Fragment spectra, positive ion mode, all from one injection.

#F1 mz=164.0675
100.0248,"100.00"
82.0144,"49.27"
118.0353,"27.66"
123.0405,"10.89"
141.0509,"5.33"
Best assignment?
Likely magnesium adduct ion: MgC6H10N3O+. Estimated probability 0.56. Observed at 400 s.

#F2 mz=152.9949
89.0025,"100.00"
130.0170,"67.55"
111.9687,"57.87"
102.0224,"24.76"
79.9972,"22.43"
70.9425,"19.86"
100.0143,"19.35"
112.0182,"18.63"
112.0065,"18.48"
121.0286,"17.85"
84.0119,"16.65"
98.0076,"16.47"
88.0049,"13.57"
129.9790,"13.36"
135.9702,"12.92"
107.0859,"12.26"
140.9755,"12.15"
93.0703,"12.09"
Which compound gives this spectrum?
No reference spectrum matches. Formula: undetermined. Observed at 397 s.

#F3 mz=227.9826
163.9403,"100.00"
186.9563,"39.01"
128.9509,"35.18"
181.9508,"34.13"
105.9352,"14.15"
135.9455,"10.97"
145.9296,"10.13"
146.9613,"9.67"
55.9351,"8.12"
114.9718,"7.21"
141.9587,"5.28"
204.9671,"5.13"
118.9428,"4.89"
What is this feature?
Likely inorganic or metal-containing ion. Estimated probability 0.80. Observed at 402 s.

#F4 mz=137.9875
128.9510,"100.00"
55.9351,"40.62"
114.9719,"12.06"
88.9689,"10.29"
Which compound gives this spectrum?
Likely inorganic or metal-containing ion. Estimated probability 0.80. Observed at 402 s.

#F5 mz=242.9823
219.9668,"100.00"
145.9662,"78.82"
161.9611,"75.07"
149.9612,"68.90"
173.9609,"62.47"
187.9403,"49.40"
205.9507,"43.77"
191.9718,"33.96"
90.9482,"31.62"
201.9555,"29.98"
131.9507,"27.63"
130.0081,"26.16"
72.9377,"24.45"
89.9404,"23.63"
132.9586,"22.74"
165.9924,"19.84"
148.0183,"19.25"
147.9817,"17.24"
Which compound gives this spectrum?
Likely inorganic or metal-containing ion. Estimated probability 0.80. Observed at 401 s.

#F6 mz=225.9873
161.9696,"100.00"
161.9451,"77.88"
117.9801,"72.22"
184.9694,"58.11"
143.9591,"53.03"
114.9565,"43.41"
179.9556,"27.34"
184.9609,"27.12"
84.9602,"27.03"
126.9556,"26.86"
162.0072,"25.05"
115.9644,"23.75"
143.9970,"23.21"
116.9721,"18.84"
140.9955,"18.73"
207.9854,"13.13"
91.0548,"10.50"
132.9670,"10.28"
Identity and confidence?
Likely inorganic or metal-containing ion. Estimated probability 0.80. Observed at 402 s.

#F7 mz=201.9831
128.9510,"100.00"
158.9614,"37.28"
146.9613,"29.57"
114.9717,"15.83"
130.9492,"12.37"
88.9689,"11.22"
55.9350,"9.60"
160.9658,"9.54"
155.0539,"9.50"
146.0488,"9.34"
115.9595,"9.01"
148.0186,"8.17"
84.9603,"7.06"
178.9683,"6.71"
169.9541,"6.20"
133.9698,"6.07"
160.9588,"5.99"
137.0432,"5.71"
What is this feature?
Likely inorganic or metal-containing ion. Estimated probability 0.80. Observed at 401 s.

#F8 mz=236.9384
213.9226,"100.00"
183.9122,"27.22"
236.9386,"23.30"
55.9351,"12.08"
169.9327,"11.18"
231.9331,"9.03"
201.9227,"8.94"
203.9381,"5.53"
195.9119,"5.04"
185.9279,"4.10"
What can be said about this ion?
Likely inorganic or metal-containing ion. Estimated probability 0.80. Observed at 397 s.

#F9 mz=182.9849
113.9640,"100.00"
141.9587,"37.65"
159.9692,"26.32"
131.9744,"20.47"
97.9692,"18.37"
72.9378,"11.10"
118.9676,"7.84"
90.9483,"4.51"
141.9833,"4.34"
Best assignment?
Likely inorganic or metal-containing ion. Estimated probability 0.80. Observed at 396 s.

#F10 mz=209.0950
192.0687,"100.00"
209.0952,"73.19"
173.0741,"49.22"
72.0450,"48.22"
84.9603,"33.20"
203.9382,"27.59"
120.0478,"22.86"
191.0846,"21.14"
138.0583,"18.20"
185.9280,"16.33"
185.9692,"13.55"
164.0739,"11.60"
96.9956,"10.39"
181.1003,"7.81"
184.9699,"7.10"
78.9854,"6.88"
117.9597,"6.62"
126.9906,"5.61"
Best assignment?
Best ion formula, uncertain: C7H17N2O3S+. This spectrum alone may not be enough to confirm it. Estimated probability 0.84. Observed at 399 s.

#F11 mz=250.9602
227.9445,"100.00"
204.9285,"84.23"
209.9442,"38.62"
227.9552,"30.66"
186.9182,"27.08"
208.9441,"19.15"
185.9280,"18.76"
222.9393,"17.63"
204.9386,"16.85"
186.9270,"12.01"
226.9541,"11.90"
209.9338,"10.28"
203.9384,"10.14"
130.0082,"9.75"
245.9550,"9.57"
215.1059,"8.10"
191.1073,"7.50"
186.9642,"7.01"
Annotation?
Likely inorganic or metal-containing ion. Estimated probability 0.80. Observed at 396 s.

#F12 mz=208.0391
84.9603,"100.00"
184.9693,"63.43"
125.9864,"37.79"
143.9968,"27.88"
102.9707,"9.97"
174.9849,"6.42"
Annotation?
Likely calcium adduct ion: CaC7H10N3O2+. Estimated probability 0.66. Observed at 394 s.

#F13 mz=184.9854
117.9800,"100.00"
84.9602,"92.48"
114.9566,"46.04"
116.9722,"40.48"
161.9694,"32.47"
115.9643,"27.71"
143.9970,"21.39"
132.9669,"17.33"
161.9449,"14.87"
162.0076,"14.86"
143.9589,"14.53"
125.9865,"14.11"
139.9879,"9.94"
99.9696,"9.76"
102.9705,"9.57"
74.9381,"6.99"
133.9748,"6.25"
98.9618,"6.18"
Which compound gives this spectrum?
Likely inorganic or metal-containing ion. Estimated probability 0.80. Observed at 397 s.

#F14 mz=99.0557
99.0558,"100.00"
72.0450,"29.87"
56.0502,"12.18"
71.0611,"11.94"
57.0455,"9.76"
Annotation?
Fragment formulas: 72.0450 C3H6NO+, 56.0502 C3H6N+. C4H7N2O+; most likely C4H6N2O as [M+H]+. No structure assigned. Estimated probability 0.82. Observed at 399 s.

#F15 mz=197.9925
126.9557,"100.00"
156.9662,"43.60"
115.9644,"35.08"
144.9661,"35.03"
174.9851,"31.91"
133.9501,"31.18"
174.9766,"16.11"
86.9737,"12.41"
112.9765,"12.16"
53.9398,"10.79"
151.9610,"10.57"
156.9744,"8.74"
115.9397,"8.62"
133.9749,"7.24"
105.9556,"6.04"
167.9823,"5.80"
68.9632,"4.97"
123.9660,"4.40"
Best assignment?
Likely inorganic or metal-containing ion. Estimated probability 0.80. Observed at 396 s.

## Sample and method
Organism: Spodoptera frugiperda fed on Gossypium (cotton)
MS platform: Q Exactive
Preparation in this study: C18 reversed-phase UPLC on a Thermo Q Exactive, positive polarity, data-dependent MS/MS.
Material: larval midgut content
Method: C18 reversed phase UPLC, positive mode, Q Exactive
Title: Massive Cotton pos gutcontent faeces
